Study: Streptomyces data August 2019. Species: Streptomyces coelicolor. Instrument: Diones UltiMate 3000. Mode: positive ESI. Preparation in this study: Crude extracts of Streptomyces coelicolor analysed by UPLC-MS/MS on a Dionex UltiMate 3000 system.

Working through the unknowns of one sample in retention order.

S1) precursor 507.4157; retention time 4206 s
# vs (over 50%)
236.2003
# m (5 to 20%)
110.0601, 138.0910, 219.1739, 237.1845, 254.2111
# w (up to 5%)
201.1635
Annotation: Ion formula probably C30H55N2O4+.

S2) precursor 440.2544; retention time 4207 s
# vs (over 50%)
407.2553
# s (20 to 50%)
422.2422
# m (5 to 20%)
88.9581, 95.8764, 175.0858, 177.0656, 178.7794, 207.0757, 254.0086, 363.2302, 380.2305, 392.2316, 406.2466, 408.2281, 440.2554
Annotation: Neutral losses: H2O to 422.2422, CH4O to 408.2281, C2H4O2 to 380.2305. Ion formula probably C25H34N3O4+. The call may need more than this one scan.

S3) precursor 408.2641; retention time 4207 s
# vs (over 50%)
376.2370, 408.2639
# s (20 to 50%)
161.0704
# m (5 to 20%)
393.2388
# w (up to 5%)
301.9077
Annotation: Neutral losses: CH4O to 376.2370. Ion C25H34N3O2+, likely [M+H]+ of C25H33N3O2; structure open.
Candidates for C25H33N3O2 [M+H]+, with the chance of each: Premarineosin A, COC1=CC(c2ccc[nH]2)=NC12OC(C)CC1CCCCCCCc3ccc([nH]3)C12: 21%; COC1=CC(c2ccc[nH]2)=NC1=Cc1ccc(CCCCCCCCCC(C)=O)[nH]1: 6%; CCCCC1CCCCC(O)Cc2cc1c(C=C1N=C(c3ccc[nH]3)C=C1OC)[nH]2 (in silico): 3%; not listed: 70%

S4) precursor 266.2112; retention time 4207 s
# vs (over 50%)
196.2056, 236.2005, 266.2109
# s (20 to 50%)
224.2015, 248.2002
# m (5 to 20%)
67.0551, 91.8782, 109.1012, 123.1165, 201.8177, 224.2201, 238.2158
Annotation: Neutral losses: H2O to 248.2002, CO to 238.2158, CH2O to 236.2005, C2H2O to 224.2015. Ion formula C16H28NO2+; adduct and structure open. This scan alone may not settle the call.

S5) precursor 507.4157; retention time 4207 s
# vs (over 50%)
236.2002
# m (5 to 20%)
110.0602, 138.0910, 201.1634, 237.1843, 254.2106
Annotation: Main product ions: 236.2002 C15H26NO+, 138.0910 C8H12NO+. Ion formula probably C30H55N2O4+.

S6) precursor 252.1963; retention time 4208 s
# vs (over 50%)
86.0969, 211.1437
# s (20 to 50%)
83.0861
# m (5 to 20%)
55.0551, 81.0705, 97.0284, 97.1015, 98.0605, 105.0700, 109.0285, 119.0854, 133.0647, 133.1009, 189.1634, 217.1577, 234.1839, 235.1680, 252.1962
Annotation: Neutral losses: NH3 to 235.1680, H2O + NH3 to 217.1577. Assigned ions: 189.1634 C14H21+, 86.0969 C5H12N+, 83.0861 C6H11+. Ion formula C15H26NO2+; adduct and structure open.

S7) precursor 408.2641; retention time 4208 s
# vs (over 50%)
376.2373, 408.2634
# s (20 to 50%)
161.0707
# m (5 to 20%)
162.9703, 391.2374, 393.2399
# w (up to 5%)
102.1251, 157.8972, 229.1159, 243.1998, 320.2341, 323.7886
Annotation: Neutral losses: CH4O to 376.2373. Ion C25H34N3O2+, likely [M+H]+ of C25H33N3O2; structure open. This scan alone may not settle the call.
Candidates for C25H33N3O2 [M+H]+, with the chance of each: Premarineosin A, COC1=CC(c2ccc[nH]2)=NC12OC(C)CC1CCCCCCCc3ccc([nH]3)C12: 27%; COC1=CC(c2ccc[nH]2)=NC1=Cc1ccc(CCCCCCCCCC(C)=O)[nH]1: 5%; not listed: 68%

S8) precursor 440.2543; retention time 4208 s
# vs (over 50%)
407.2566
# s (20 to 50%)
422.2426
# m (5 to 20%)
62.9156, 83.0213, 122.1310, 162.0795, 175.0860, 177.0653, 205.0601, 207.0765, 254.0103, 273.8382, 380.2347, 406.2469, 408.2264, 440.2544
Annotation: Neutral losses: H2O to 422.2426, CH4O to 408.2264, C2H4O2 to 380.2347. Ion formula probably C25H34N3O4+. The call may need more than this one scan.
